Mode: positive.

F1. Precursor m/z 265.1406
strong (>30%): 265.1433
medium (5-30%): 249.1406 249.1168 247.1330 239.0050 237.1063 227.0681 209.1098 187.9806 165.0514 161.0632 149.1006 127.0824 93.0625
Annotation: Best ion formula, uncertain: C15H21O4+. A better scan would help confirm this. Retention time: 3.2 min.

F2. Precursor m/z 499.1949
strong (>30%): 499.1950 [precursor] 337.1050 [C18H18NaO5+ loss of C7H14O4]
medium (5-30%): 479.2350 338.1014 329.1245 328.0526 291.1190 [C14H20NaO5+] 263.1287 [C15H19O4+] 233.0814 [C13H13O4+] 185.1085
weak (<5%): 497.1095 463.2640 235.0986 [C13H15O4+] 185.1528 [C11H21O2+]
Annotation: Best ion formula, uncertain: C25H32NaO9+. This ion alone may not settle the call. Estimated probability 0.59. Retention time: 3.2 min.

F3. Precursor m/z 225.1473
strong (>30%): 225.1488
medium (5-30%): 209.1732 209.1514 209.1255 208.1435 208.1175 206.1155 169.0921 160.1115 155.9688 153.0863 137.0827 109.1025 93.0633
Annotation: Best ion formula, uncertain: C13H21O3+. A better scan would help confirm this. Retention time: 3.2 min.

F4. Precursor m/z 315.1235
strong (>30%): 149.0605 [C9H9O2+ loss of C9H10O3]
medium (5-30%): 150.0604 107.0491 [C7H7O+] 105.0351 [C7H5O+]
weak (<5%): 297.1446 149.0081 133.0643
Annotation: Likely formula C18H18O5 ([M+H]+, ion C18H19O5+). A better scan would help confirm this. Estimated probability 0.79. Retention time: 3.2 min.

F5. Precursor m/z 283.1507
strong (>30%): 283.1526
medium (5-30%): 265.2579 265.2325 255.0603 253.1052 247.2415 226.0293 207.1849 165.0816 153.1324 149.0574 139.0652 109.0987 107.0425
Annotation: Best ion formula, uncertain: C15H23O5+. A better scan would help confirm this. Some main peaks are unassigned, so the spectrum may be mixed. Retention time: 3.3 min.

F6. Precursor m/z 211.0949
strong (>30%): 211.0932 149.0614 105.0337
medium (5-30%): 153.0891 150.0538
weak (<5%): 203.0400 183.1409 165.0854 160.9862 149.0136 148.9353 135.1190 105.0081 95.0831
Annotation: Ranked ion formulas (unconfirmed): C11H15O4+ 0.28. Retention time: 3.2 min.

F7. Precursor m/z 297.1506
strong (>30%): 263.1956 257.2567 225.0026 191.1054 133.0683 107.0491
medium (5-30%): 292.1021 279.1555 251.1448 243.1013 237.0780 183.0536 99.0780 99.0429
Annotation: Best ion formula, uncertain: C19H21O3+. A better scan would help confirm this. Some main peaks are unassigned, so the spectrum may be mixed. Retention time: 3.2 min.

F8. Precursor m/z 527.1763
strong (>30%): 185.0803 [C9H13O4+] 181.0508 [C9H9O4+]
medium (5-30%): 343.1008 [C15H19O9+ loss of C9H12O4] 325.0991 199.0573 182.0592
weak (<5%): 525.2820 275.0868 233.0790 [C13H13O4+] 186.0847 182.0399 167.0237 149.0629
Annotation: [M+H]+ of C24H30O13; a weak lead is COc1cc(C(=O)OCC2OC(Oc3cc(OC)c(OC)c(OC)c3)C(O)C(O)C2O)cc(OC)c1O or something close to it. Likely class: Tannins. Estimated probability 0.51. Retention time: 3.3 min.

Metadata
Organism: Homo sapiens
Acquired on: maXis
Study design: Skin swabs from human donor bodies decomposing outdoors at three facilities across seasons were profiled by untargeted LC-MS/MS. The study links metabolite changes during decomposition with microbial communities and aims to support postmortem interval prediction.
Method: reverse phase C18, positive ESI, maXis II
Extract: 80% methanol
Material: skin swab
Clinical group: deceased
Treatment: decomposition of donor body outdoors
Project: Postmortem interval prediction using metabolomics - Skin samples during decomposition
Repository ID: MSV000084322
